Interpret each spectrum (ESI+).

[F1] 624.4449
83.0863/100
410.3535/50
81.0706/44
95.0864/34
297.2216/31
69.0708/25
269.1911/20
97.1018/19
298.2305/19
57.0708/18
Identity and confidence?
Tentative composition C35H62NO8+. Confidence 0.70. RT = 6.5 min.
Assigned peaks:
- 57.0708 = C4H9+
- 69.0708 = C5H9+
- 81.0706 = C6H9+
- 83.0863 = C6H11+
- 95.0864 = C7H11+
- 97.1018 = C7H13+
- 269.1911 = C19H25O+
- 297.2216 = C21H29O+
- 298.2305 = C21H30O+•

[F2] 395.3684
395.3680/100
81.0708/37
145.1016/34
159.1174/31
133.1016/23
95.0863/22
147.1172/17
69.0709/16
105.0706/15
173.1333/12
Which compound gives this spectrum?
C29H47+; most likely C29H50O2 as [M+H-2H2O]+. No structure assigned. Confidence 0.86. RT = 6.5 min.
Assigned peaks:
- 69.0709 = C5H9+
- 81.0708 = C6H9+
- 95.0863 = C7H11+
- 105.0706 = C8H9+
- 133.1016 = C10H13+
- 145.1016 = C11H13+
- 147.1172 = C11H15+
- 159.1174 = C12H15+
- 173.1333 = C13H17+
- 395.3680 = C29H47+ precursor

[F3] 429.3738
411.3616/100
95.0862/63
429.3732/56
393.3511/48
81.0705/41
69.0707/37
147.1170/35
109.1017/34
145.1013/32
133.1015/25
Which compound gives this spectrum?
C29H49O2+; most likely C29H48O2 as [M+H]+. No structure assigned. Confidence 0.73. RT = 6.5 min.
Assigned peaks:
- 69.0707 = C5H9+
- 81.0705 = C6H9+
- 95.0862 = C7H11+
- 109.1017 = C8H13+
- 133.1015 = C10H13+
- 145.1013 = C11H13+
- 147.1170 = C11H15+
- 429.3732 = C29H49O2+ precursor
Ranked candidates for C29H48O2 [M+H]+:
- 6alpha-hydroxystigmast-4-en-3-one, CCC(CCC(C)C1CCC2C3CC(O)C4=CC(=O)CCC4(C)C3CCC12C)C(C)C 7%
- CCC(CCC(C)C1CCC2C3C(=O)C=C4CC(O)CCC4(C)C3CCC12C)C(C)C 7%
- something else 86%

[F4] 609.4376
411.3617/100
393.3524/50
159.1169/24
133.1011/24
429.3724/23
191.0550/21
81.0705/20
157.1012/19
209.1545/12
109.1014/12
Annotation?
C35H61O8+; most likely C35H60O8 as [M+H]+. No structure assigned. RT = 6.5 min

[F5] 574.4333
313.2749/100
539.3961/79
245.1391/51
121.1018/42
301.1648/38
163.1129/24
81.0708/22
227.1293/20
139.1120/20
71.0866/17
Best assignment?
Tentative composition C31H60NO8+. RT = 6.5 min.
Assigned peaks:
- 71.0866 = C5H11+
- 81.0708 = C6H9+
- 121.1018 = C9H13+
- 139.1120 = C9H15O+
- 163.1129 = C11H15O+
- 227.1293 = C12H19O4+
- 245.1391 = C12H21O5+
- 301.1648 = C15H25O6+
- 313.2749 = C19H37O3+
- 539.3961 = C31H55O7+ (H2O + NH3 lost)

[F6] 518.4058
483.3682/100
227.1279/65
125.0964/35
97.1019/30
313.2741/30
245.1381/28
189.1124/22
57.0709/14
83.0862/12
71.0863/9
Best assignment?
Tentative composition C28H56NO7+. RT = 6.5 min.
Assigned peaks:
- 57.0709 = C4H9+
- 71.0863 = C5H11+
- 83.0862 = C6H11+
- 97.1019 = C7H13+
- 125.0964 = C8H13O+
- 189.1124 = C9H17O4+
- 227.1279 = C12H19O4+
- 313.2741 = C19H37O3+
- 483.3682 = C28H51O6+ (H2O + NH3 lost)

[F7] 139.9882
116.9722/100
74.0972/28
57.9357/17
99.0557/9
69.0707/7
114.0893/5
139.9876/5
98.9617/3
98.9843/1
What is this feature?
Likely inorganic or metal-containing ion. A better scan would help confirm this. Confidence 0.69. RT = 6.5 min

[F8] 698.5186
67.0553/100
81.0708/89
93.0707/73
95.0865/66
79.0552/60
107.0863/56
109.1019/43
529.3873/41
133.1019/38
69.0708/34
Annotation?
Tentative composition C39H72NO9+. This ion alone may not settle the call. Confidence 0.55. RT = 6.6 min.
Assigned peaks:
- 67.0553 = C5H7+
- 69.0708 = C5H9+
- 79.0552 = C6H7+
- 81.0708 = C6H9+
- 93.0707 = C7H9+
- 95.0865 = C7H11+
- 107.0863 = C8H11+
- 109.1019 = C8H13+
- 133.1019 = C10H13+

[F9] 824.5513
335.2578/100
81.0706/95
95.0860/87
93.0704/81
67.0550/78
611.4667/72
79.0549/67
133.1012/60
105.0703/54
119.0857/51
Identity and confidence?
Small ions: 133.1012 C10H13+, 119.0857 C9H11+, 105.0703 C8H9+, 95.0860 C7H11+, 93.0704 C7H9+, 81.0706 C6H9+, 79.0549 C6H7+, 67.0550 C5H7+. RT = 6.6 min

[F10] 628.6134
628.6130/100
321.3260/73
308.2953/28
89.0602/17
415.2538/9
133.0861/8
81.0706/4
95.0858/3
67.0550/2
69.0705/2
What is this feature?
Small ions: 89.0602 C4H9O2+, 81.0706 C6H9+. Possible markers: 89.0602 (polyethylene glycol unit). RT = 6.6 min

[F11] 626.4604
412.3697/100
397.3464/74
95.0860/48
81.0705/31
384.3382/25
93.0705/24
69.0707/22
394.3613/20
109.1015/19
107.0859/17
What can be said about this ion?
Tentative composition C35H64NO8+. Confidence 0.67. RT = 6.6 min.
Assigned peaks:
- 69.0707 = C5H9+
- 81.0705 = C6H9+
- 93.0705 = C7H9+
- 95.0860 = C7H11+
- 107.0859 = C8H11+
- 109.1015 = C8H13+

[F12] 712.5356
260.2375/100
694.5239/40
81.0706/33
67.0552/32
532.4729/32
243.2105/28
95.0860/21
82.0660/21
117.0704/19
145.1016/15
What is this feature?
Tentatively the lipid HexCer 34:3;O3 (C40H73NO9, [M+H]+). Confidence 0.60. RT = 6.6 min.
Assigned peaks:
- 67.0552 = C5H7+
- 81.0706 = C6H9+
- 82.0660 = C5H8N+
- 95.0860 = C7H11+
- 117.0704 = C9H9+
- 145.1016 = C11H13+
- 260.2375 = C18H30N+
- 532.4729 = C34H62NO3+

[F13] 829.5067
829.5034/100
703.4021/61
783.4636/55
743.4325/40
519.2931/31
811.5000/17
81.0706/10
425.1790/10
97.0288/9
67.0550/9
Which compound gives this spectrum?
Precursor loses H2O to 811.5000. Small ions: 97.0288 C5H5O2+, 81.0706 C6H9+, 67.0550 C5H7+. RT = 6.6 min

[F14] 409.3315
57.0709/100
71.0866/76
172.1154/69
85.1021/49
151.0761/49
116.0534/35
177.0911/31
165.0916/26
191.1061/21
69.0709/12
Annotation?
Tentative composition C25H45O4+. This spectrum alone may not be enough to confirm it. Confidence 0.61. RT = 6.6 min.
Assigned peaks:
- 57.0709 = C4H9+
- 69.0709 = C5H9+
- 71.0866 = C5H11+
- 85.1021 = C6H13+
- 151.0761 = C9H11O2+
- 165.0916 = C10H13O2+
- 177.0911 = C11H13O2+

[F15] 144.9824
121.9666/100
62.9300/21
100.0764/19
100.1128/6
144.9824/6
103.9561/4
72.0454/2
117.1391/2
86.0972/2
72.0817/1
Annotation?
Likely inorganic or metal-containing ion. A better scan would help confirm this. Confidence 0.78. RT = 6.6 min

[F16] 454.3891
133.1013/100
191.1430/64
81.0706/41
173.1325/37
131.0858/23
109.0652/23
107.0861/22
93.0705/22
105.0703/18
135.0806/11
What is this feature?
Tentative composition C27H52NO4+. This spectrum alone may not be enough to confirm it. Confidence 0.62. RT = 6.7 min.
Assigned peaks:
- 81.0706 = C6H9+
- 93.0705 = C7H9+
- 105.0703 = C8H9+
- 107.0861 = C8H11+
- 109.0652 = C7H9O+
- 131.0858 = C10H11+
- 133.1013 = C10H13+
- 135.0806 = C9H11O+
- 173.1325 = C13H17+
- 191.1430 = C13H19O+

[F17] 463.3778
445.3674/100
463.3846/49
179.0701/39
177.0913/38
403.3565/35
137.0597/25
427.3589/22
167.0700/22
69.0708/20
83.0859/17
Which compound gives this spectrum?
C29H51O4+; most likely C29H50O4 as [M+H]+. No structure assigned. Confidence 0.83. RT = 6.7 min.
Assigned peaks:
- 69.0708 = C5H9+
- 83.0859 = C6H11+
- 137.0597 = C8H9O2+
- 167.0700 = C9H11O3+
- 177.0913 = C11H13O2+
- 179.0701 = C10H11O3+
- 427.3589 = C29H47O2+ (2 H2O lost)
- 445.3674 = C29H49O3+ (H2O lost)
- 463.3846 = C29H51O4+ precursor
Ranked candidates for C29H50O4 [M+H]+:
- Alpha-Tocospiro A, CC(=O)C1(O)C(C)=C(C)C(=O)C12CCC(C)(CCCC(C)CCCC(C)CCCC(C)C)O2 9%
- CC1=C(C)C(=O)C2(CCC(C)(O)CCCC(C)CCCC(C)CCCC(C)C)OC2(C)C1=O 5%
- CC(=O)C12OC(C)(CCCC(C)CCCC(C)CCCC(C)C)CCC1(O)C(=O)C(C)=C2C 4%
- CC1=C(CCC(C)(O)CCCC(C)CCCC(C)CCCC(C)C)C(=O)C2(C)OC2(C)C1=O 4%
- something else 78%

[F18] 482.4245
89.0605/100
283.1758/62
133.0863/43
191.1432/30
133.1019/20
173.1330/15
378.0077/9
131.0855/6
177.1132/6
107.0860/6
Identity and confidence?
Small ions: 173.1330 C13H17+, 133.1019 C10H13+, 133.0863 C6H13O3+, 131.0855 C10H11+, 107.0860 C8H11+, 89.0605 C4H9O2+. Possible markers: 133.0863 (polyethylene glycol unit), 89.0605 (polyethylene glycol unit). RT = 6.7 min

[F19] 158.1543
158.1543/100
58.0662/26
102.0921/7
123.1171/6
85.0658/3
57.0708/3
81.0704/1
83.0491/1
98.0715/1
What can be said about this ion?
Likely 2,2,6,6-Tetramethyl-4-piperidinol, CC1(C)CC(O)CC(C)(C)N1 (C9H19NO, [M+H]+). Confidence 0.77. RT = 6.8 min.
Assigned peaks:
- 57.0708 = C4H9+
- 58.0662 = C3H8N+
- 85.0658 = C5H9O+ (C4H11N lost)
- 102.0921 = C5H12NO+ (C4H8 lost)
- 123.1171 = C9H15+ (H2O + NH3 lost)
- 158.1543 = C9H20NO+ precursor
Ranked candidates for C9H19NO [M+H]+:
- 2,2,6,6-Tetramethyl-4-piperidinol, CC1(C)CC(O)CC(C)(C)N1 77%
- something else 23%

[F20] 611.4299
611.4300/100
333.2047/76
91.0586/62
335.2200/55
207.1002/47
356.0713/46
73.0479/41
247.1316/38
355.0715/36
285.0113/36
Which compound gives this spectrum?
Tentative composition C36H60NaO6+. A better scan would help confirm this. Confidence 0.74. RT = 6.9 min.
Assigned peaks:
- 207.1002 = C10H16NaO3+
- 247.1316 = C13H20NaO3+
- 333.2047 = C18H30NaO4+
- 335.2200 = C18H32NaO4+
- 611.4300 = C36H60NaO6+ precursor

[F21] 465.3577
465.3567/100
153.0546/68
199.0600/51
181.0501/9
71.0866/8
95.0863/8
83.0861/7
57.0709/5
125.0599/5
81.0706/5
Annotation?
Tentative composition C28H49O5+. Confidence 0.74. RT = 6.9 min.
Assigned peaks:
- 57.0709 = C4H9+
- 71.0866 = C5H11+
- 81.0706 = C6H9+
- 83.0861 = C6H11+
- 95.0863 = C7H11+
- 125.0599 = C7H9O2+
- 153.0546 = C8H9O3+
- 181.0501 = C9H9O4+
- 199.0600 = C9H11O5+
- 465.3567 = C28H49O5+ precursor

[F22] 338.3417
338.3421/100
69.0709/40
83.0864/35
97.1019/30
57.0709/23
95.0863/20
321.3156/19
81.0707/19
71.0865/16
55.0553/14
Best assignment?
C22H44NO+; most likely C22H43NO as [M+H]+. No structure assigned. Likely class: Fatty Acyls. Confidence 0.94. RT = 7.0 min.
Assigned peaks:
- 55.0553 = C4H7+
- 57.0709 = C4H9+
- 69.0709 = C5H9+
- 71.0865 = C5H11+
- 81.0707 = C6H9+
- 83.0864 = C6H11+
- 95.0863 = C7H11+
- 97.1019 = C7H13+
- 321.3156 = C22H41O+ (NH3 lost)
- 338.3421 = C22H44NO+ precursor

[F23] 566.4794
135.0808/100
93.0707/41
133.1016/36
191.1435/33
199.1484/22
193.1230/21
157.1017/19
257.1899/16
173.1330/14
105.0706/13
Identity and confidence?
Tentative composition C34H64NO5+. A better scan would help confirm this. Confidence 0.68. RT = 7.0 min.
Assigned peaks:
- 93.0707 = C7H9+
- 105.0706 = C8H9+
- 133.1016 = C10H13+
- 135.0808 = C9H11O+
- 157.1017 = C12H13+
- 173.1330 = C13H17+
- 191.1435 = C13H19O+
- 193.1230 = C12H17O2+
- 199.1484 = C15H19+
- 257.1899 = C18H25O+

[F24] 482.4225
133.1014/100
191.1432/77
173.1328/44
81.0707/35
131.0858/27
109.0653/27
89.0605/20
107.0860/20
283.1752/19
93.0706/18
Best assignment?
Small ions: 173.1328 C13H17+, 133.1014 C10H13+, 131.0858 C10H11+, 109.0653 C7H9O+, 107.0860 C8H11+, 93.0706 C7H9+, 89.0605 C4H9O2+, 81.0707 C6H9+. Possible markers: 89.0605 (polyethylene glycol unit). Candidate ion formulas, none certain: C29H56NO4+ (89% of fragment height). RT = 7.1 min

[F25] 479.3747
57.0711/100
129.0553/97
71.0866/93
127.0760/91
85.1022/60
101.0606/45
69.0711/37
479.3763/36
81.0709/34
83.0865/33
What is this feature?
Small ions: 129.0553 C6H9O3+, 127.0760 C7H11O2+, 101.0606 C5H9O2+, 85.1022 C6H13+, 83.0865 C6H11+, 81.0709 C6H9+. RT = 7.1 min

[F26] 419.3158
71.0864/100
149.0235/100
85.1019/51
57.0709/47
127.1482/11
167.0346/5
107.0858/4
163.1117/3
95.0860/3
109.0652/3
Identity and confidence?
Candidate ion formulas, none certain: C26H43O4+ (81% of fragment height). Assuming C26H43O4+: main product ions: 167.0346 C8H7O4+, 149.0235 C8H5O3+, 127.1482 C9H19+, 85.1019 C6H13+, 71.0864 C5H11+, 57.0709 C4H9+. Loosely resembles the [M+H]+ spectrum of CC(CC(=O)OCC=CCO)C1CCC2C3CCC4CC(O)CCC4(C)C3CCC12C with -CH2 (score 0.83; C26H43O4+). RT = 7.2 min

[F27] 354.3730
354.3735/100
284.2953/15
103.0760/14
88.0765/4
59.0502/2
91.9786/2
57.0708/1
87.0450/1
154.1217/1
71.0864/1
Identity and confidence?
[M+H]+ of C23H47NO; a weak lead is N-(3-methylbutyl)octadecanamide, CCCCCCCCCCCCCCCCCC(=O)NCCC(C)C or something close to it. Confidence 0.51. RT = 7.2 min.
Assigned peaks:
- 57.0708 = C4H9+
- 59.0502 = C3H7O+
- 71.0864 = C5H11+
- 88.0765 = C4H10NO+
- 284.2953 = C18H38NO+ (C5H10 lost)
- 354.3735 = C23H48NO+ precursor
Ranked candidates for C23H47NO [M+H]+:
- N-(3-methylbutyl)octadecanamide, CCCCCCCCCCCCCCCCCC(=O)NCCC(C)C 11%
- CCCCCCCCCCCCCCCCCC(=O)NCC(C)CC (in silico) 4%
- something else 85%

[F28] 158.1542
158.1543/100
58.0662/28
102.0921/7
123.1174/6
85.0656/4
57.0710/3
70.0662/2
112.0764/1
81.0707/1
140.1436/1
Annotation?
Likely 2,2,6,6-Tetramethyl-4-piperidinol, CC1(C)CC(O)CC(C)(C)N1 (C9H19NO, [M+H]+). Confidence 0.77. RT = 7.2 min.
Assigned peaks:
- 57.0710 = C4H9+
- 58.0662 = C3H8N+
- 70.0662 = C4H8N+ (C5H12O lost)
- 85.0656 = C5H9O+ (C4H11N lost)
- 102.0921 = C5H12NO+ (C4H8 lost)
- 123.1174 = C9H15+ (H2O + NH3 lost)
- 158.1543 = C9H20NO+ precursor
Ranked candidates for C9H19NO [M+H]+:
- 2,2,6,6-Tetramethyl-4-piperidinol, CC1(C)CC(O)CC(C)(C)N1 77%
- something else 23%

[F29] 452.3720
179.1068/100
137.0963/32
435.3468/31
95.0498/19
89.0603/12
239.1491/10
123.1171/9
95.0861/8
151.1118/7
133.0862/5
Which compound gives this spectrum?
Tentative composition C27H50NO4+. Confidence 0.68. RT = 7.2 min.
Assigned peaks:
- 95.0498 = C6H7O+
- 95.0861 = C7H11+
- 123.1171 = C9H15+
- 137.0963 = C9H13O+
- 151.1118 = C10H15O+
- 179.1068 = C11H15O2+
- 435.3468 = C27H47O4+ (NH3 lost)
Ranked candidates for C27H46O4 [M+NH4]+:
- 3-O-palmitoylloliolide, CCCCCCCCCCCCCCCC(=O)OC1CC(C)(C)C2=CC(=O)OC2(C)C1 13%
- something else 87%

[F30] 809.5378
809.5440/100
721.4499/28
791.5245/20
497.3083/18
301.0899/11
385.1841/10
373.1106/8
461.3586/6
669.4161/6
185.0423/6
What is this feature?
No confident match or formula. RT = 7.2 min

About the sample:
Organism or sample type: Solanum melongena
Instrument: Q Exactive
Preparation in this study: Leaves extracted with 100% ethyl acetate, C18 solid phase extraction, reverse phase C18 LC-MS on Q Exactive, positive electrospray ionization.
Extract: ethyl acetate (100%)
Material: leaves
Method: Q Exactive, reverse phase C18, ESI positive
Study: sdiv ecometabolomics toydataset
